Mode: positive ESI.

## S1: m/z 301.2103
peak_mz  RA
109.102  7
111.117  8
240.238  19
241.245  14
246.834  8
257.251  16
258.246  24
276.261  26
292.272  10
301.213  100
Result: Low-mass fragments fit 111.117 C8H15+, 109.102 C8H13+. Retention time: 7.9 min.

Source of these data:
Species: Homo sapiens
Acquired on: maXis
Study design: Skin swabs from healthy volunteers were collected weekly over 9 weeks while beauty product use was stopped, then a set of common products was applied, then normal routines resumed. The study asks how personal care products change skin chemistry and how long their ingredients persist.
Sample metadata: material: skin swab, Foot; method: C18 positive ESI, maXis Q-TOF; clinical group: healthy; time: week 8.5; treatment: personal products resumed
Project: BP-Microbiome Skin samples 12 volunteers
